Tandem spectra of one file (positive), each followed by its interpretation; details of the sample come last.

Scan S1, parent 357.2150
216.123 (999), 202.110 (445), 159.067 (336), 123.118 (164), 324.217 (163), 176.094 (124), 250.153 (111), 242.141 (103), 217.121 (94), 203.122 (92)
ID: Low-mass fragments fit 123.118 C9H15+. No confident formula. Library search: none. RT 202 s.

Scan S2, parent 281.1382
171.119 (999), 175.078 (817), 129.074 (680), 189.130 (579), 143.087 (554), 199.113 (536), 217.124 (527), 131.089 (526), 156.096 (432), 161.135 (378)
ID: Precursor loses CH2O2 + H2O to 217.124. Low-mass fragments fit 143.087 C11H11+. No confident formula. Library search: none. RT 252 s.

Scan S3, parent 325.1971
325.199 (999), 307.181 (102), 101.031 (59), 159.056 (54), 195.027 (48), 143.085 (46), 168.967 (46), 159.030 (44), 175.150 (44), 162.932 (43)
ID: Tentative composition C16H30NaO5+. This scan alone may not settle the call. RT 266 s.

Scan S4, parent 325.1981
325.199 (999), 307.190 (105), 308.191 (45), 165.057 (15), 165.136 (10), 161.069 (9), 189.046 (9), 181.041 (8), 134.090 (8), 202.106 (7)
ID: Tentative composition C16H30NaO5+. RT 272 s.
Annotated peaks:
- m/z 307.190 C16H28NaO4+
- m/z 325.199 C16H30NaO5+ (precursor)

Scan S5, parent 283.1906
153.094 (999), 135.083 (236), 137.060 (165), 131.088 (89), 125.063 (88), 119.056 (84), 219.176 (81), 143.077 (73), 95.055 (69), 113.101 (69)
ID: The ion is C16H27O4+. Much of the strong signal is not assigned to this ion. RT 282 s.

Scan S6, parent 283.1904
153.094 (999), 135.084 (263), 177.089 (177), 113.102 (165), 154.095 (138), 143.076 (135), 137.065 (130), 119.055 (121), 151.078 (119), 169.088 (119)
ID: The ion is C16H27O4+. Much of the strong signal is not assigned to this ion. RT 283 s.

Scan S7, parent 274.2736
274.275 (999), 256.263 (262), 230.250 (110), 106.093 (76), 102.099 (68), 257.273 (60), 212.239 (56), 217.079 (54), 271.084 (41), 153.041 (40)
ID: C16H36NO2+; most likely C16H35NO2 as [M+H]+. No structure assigned. RT 297 s.
Annotated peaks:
- m/z 212.239 C14H30N+
- m/z 230.250 C14H32NO+
- m/z 256.263 C16H34NO+
- m/z 274.275 C16H36NO2+ (precursor)

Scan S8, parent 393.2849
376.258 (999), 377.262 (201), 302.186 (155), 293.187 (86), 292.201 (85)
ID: Tentative composition C21H37N4O3+. Another ion of the same compound would help confirm this. RT 311 s.

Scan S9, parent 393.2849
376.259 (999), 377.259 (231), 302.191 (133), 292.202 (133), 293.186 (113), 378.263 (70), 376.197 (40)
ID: [M+NH4]+ of C21H33N3O3; best candidate, uncertain: CC(C)(C)C(=O)Nc1cc(NC(=O)C(C)(C)C)cc(NC(=O)C(C)(C)C)c1. Likely class: Benzene and substituted derivatives. RT 315 s.
Annotated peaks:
- m/z 292.202 C16H26N3O2+
- m/z 293.186 C16H25N2O3+
- m/z 302.191 C19H26O3+•
- m/z 376.259 C21H34N3O3+
- m/z 377.259 C20H33N4O3+
Chance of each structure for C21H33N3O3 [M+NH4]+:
- CC(C)(C)C(=O)Nc1cc(NC(=O)C(C)(C)C)cc(NC(=O)C(C)(C)C)c1 (0.64)
- N-[3,5-bis(2-methylbutanoylamino)phenyl]-2-methylbutanamide, CCC(C)C(=O)Nc1cc(NC(=O)C(C)CC)cc(NC(=O)C(C)CC)c1 (0.05)
- none of these (0.31)

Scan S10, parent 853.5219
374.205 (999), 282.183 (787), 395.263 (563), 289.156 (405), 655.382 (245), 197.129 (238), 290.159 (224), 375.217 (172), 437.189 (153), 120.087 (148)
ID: No confident formula. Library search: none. RT 321 s.

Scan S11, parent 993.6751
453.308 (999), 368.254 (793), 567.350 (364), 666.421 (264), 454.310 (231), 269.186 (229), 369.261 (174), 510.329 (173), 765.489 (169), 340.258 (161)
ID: C49H89N10O11+; most likely C49H88N10O11 as [M+H]+. No structure assigned. RT 334 s.

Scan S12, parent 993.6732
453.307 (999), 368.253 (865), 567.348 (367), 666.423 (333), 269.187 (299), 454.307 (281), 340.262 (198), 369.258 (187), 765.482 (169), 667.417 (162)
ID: C49H89N10O11+; most likely C49H88N10O11 as [M+H]+. No structure assigned. RT 336 s.
Annotated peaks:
- m/z 340.262 C18H34N3O3+

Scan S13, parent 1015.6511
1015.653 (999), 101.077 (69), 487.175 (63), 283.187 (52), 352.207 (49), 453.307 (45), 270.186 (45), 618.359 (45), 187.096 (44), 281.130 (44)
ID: Tentative composition C49H88N10NaO11+. Another ion of the same compound would help confirm this. RT 343 s.

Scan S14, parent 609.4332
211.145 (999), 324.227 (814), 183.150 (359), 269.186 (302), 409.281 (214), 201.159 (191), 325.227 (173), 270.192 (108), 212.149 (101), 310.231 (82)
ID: C31H57N6O6+; most likely C31H56N6O6 as [M+H]+. No structure assigned. RT 345 s.
Annotated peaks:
- m/z 183.150 C10H19N2O+
- m/z 211.145 C11H19N2O2+
- m/z 270.192 C12H24N5O2+
- m/z 324.227 C12H30N5O5+
Chance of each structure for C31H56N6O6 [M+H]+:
- CCC(C)C(NC(=O)C1CCCN1)C(=O)NC(CC(C)C)C(=O)NC(C)(C)C(=O)N1CCCC1C(=O)NC(CO)C(C)C (0.12)
- none of these (0.88)

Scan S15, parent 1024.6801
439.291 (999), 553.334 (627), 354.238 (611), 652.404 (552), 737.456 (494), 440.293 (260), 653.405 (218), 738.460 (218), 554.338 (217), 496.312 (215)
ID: Tentative composition C49H90N11O12+. RT 347 s.

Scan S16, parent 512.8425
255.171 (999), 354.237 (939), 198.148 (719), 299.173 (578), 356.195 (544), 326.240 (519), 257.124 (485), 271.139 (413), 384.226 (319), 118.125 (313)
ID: No confident formula. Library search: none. RT 348 s.

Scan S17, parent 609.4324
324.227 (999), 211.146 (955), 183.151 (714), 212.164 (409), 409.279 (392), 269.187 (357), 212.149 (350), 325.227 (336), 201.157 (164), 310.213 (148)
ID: C31H57N6O6+; most likely C31H56N6O6 as [M+H]+. No structure assigned. RT 350 s.
Annotated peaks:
- m/z 183.151 C10H19N2O+
- m/z 211.146 C11H19N2O2+
- m/z 269.187 C14H25N2O3+
- m/z 324.227 C12H30N5O5+
- m/z 409.279 C16H37N6O6+
Chance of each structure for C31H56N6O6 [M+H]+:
- CCC(C)C(NC(=O)C1CCCN1)C(=O)NC(CC(C)C)C(=O)NC(C)(C)C(=O)N1CCCC1C(=O)NC(CO)C(C)C (0.12)
- none of these (0.88)

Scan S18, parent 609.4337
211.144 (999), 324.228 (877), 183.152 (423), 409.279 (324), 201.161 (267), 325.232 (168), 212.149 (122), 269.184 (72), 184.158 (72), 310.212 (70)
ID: C31H57N6O6+; most likely C31H56N6O6 as [M+H]+. No structure assigned. RT 355 s.
Annotated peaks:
- m/z 201.161 C10H21N2O2+
- m/z 211.144 C11H19N2O2+
- m/z 269.184 C9H25N4O5+
- m/z 409.279 C16H37N6O6+
Chance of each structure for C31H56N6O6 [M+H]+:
- CCC(C)C(NC(=O)C1CCCN1)C(=O)NC(CC(C)C)C(=O)NC(C)(C)C(=O)N1CCCC1C(=O)NC(CO)C(C)C (0.13)
- none of these (0.87)

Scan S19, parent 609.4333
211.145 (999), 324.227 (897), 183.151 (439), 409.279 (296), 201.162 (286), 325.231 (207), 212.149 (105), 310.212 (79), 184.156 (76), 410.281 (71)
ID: C31H57N6O6+; most likely C31H56N6O6 as [M+H]+. No structure assigned. RT 356 s.
Annotated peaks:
- m/z 183.151 C10H19N2O+
- m/z 201.162 C10H21N2O2+
- m/z 211.145 C11H19N2O2+
- m/z 324.227 C12H30N5O5+
- m/z 409.279 C16H37N6O6+
Chance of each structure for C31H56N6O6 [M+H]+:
- CCC(C)C(NC(=O)C1CCCN1)C(=O)NC(CC(C)C)C(=O)NC(C)(C)C(=O)N1CCCC1C(=O)NC(CO)C(C)C (0.13)
- none of these (0.87)

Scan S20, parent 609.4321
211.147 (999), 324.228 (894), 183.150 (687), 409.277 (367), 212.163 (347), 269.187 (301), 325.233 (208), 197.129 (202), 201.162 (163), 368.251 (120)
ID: C31H57N6O6+; most likely C31H56N6O6 as [M+H]+. No structure assigned. RT 357 s.
Annotated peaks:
- m/z 183.150 C10H19N2O+
- m/z 197.129 C10H17N2O2+
- m/z 201.162 C10H21N2O2+
- m/z 211.147 C11H19N2O2+
- m/z 269.187 C14H25N2O3+
- m/z 368.251 C14H34N5O6+
- m/z 409.277 C16H37N6O6+
Chance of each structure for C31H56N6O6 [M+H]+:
- CCC(C)C(NC(=O)C1CCCN1)C(=O)NC(CC(C)C)C(=O)NC(C)(C)C(=O)N1CCCC1C(=O)NC(CO)C(C)C (0.12)
- none of these (0.88)

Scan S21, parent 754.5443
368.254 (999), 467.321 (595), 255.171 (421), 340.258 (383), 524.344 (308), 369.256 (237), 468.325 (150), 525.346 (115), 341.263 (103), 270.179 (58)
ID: [M+H]+ of C38H71N7O8; a weak lead is Hypocrin NPDG C, CCCCCCCC(=O)NC(C)(C)C(=O)NCC(=O)NC(CC(C)C)C(=O)NC(C)(C)C(=O)NCC(=O)NC(C(=O)NC(CO)CC(C)C)C(C)CC or something close to it. Likely class: Polypeptides. RT 360 s.
Annotated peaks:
- m/z 255.171 C13H23N2O3+
- m/z 270.179 C8H24N5O5+
- m/z 340.258 C13H34N5O5+
- m/z 467.321 C19H43N6O7+

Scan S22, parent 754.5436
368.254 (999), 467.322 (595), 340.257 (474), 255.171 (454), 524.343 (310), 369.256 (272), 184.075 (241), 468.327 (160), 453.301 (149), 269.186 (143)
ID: [M+H]+ of C38H71N7O8; a weak lead is Hypocrin NPDG C, CCCCCCCC(=O)NC(C)(C)C(=O)NCC(=O)NC(CC(C)C)C(=O)NC(C)(C)C(=O)NCC(=O)NC(C(=O)NC(CO)CC(C)C)C(C)CC or something close to it. RT 361 s.
Annotated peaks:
- m/z 255.171 C13H23N2O3+
- m/z 340.257 C13H34N5O5+
- m/z 453.301 C24H41N2O6+

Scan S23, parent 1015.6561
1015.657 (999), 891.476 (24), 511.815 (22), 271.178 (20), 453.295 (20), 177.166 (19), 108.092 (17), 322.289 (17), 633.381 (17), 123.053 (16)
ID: Tentative composition C49H88N10NaO11+. Another ion of the same compound would help confirm this. RT 362 s.
Annotated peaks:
- m/z 177.166 C13H21+
- m/z 1015.657 C49H88N10NaO11+ (precursor)

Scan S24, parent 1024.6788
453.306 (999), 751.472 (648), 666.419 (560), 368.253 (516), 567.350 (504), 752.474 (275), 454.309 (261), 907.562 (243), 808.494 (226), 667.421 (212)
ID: [M+H]+ of C49H89N11O12; probably Hypocrin NPDG D, CCCCCCCC(=O)NC(C)(C)C(=O)NCC(=O)NC(C(=O)NC(C)(C)C(=O)NCC(=O)NCC(=O)NC(C(=O)NC(C)(C)C(=O)NCC(=O)NC(C(=O)NC(CO)CC(C)C)C(C)C)C(C)C)C(C)C or a near isomer. RT 362 s.
Chance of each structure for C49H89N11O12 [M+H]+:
- Hypocrin NPDG D, CCCCCCCC(=O)NC(C)(C)C(=O)NCC(=O)NC(C(=O)NC(C)(C)C(=O)NCC(=O)NCC(=O)NC(C(=O)NC(C)(C)C(=O)NCC(=O)NC(C(=O)NC(CO)CC(C)C)C(C)C)C(C)C)C(C)C (0.75)
- none of these (0.25)

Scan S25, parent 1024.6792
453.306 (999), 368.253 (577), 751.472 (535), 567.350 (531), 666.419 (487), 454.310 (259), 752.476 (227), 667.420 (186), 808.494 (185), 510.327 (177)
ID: [M+H]+ of C49H89N11O12; probably Hypocrin NPDG D, CCCCCCCC(=O)NC(C)(C)C(=O)NCC(=O)NC(C(=O)NC(C)(C)C(=O)NCC(=O)NCC(=O)NC(C(=O)NC(C)(C)C(=O)NCC(=O)NC(C(=O)NC(CO)CC(C)C)C(C)C)C(C)C)C(C)C or a near isomer. RT 364 s.
Chance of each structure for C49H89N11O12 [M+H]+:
- Hypocrin NPDG D, CCCCCCCC(=O)NC(C)(C)C(=O)NCC(=O)NC(C(=O)NC(C)(C)C(=O)NCC(=O)NCC(=O)NC(C(=O)NC(C)(C)C(=O)NCC(=O)NC(C(=O)NC(CO)CC(C)C)C(C)C)C(C)C)C(C)C (0.75)
- none of these (0.25)

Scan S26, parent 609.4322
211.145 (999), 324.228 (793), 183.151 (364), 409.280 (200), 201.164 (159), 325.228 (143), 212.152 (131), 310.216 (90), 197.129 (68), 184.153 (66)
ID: C31H57N6O6+; most likely C31H56N6O6 as [M+H]+. No structure assigned. RT 364 s.
Annotated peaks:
- m/z 183.151 C10H19N2O+
- m/z 197.129 C10H17N2O2+
- m/z 201.164 C15H21+
- m/z 211.145 C11H19N2O2+
- m/z 212.152 C9H18N5O+
Chance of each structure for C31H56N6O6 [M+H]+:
- CCC(C)C(NC(=O)C1CCCN1)C(=O)NC(CC(C)C)C(=O)NC(C)(C)C(=O)N1CCCC1C(=O)NC(CO)C(C)C (0.13)
- none of these (0.87)

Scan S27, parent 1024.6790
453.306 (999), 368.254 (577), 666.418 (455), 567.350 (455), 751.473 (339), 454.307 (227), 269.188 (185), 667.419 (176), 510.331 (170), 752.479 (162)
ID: [M+H]+ of C49H89N11O12; probably Hypocrin NPDG D, CCCCCCCC(=O)NC(C)(C)C(=O)NCC(=O)NC(C(=O)NC(C)(C)C(=O)NCC(=O)NCC(=O)NC(C(=O)NC(C)(C)C(=O)NCC(=O)NC(C(=O)NC(CO)CC(C)C)C(C)C)C(C)C)C(C)C or a near isomer. RT 365 s.
Annotated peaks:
- m/z 269.188 C14H25N2O3+
Chance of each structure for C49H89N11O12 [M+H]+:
- Hypocrin NPDG D, CCCCCCCC(=O)NC(C)(C)C(=O)NCC(=O)NC(C(=O)NC(C)(C)C(=O)NCC(=O)NCC(=O)NC(C(=O)NC(C)(C)C(=O)NCC(=O)NC(C(=O)NC(CO)CC(C)C)C(C)C)C(C)C)C(C)C (0.75)
- none of these (0.25)

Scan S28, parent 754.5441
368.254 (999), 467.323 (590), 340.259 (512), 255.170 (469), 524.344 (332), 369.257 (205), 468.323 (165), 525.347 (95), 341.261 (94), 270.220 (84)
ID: [M+H]+ of C38H71N7O8; a weak lead is Hypocrin NPDG C, CCCCCCCC(=O)NC(C)(C)C(=O)NCC(=O)NC(CC(C)C)C(=O)NC(C)(C)C(=O)NCC(=O)NC(C(=O)NC(CO)CC(C)C)C(C)CC or something close to it. Likely class: Polypeptides. RT 366 s.
Annotated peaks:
- m/z 270.220 C14H28N3O2+
- m/z 468.323 C23H42N5O5+

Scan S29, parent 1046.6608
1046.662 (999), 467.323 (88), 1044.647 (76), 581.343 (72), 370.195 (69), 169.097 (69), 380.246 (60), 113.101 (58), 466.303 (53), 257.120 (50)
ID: [M+Na]+ of C49H89N11O12; a weak lead is Hypocrin NPDG D, CCCCCCCC(=O)NC(C)(C)C(=O)NCC(=O)NC(C(=O)NC(C)(C)C(=O)NCC(=O)NCC(=O)NC(C(=O)NC(C)(C)C(=O)NCC(=O)NC(C(=O)NC(CO)CC(C)C)C(C)C)C(C)C)C(C)C or something close to it. Another ion of the same compound would help confirm this. RT 366 s.

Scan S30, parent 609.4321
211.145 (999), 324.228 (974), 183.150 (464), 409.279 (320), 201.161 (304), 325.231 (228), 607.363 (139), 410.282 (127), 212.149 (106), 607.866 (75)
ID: C31H57N6O6+; most likely C31H56N6O6 as [M+H]+. No structure assigned. RT 370 s.
Annotated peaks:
- m/z 183.150 C10H19N2O+
- m/z 201.161 C10H21N2O2+
- m/z 211.145 C11H19N2O2+
- m/z 409.279 C16H37N6O6+
Chance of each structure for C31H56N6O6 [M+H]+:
- CCC(C)C(NC(=O)C1CCCN1)C(=O)NC(CC(C)C)C(=O)NC(C)(C)C(=O)N1CCCC1C(=O)NC(CO)C(C)C (0.13)
- none of these (0.87)

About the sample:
MS platform: impact
Run type: blank
Project: Trachymyrmex septentrionalis fungus garden colonized with Trichoderma sp JKS1879 JKS1921 and JKS1884
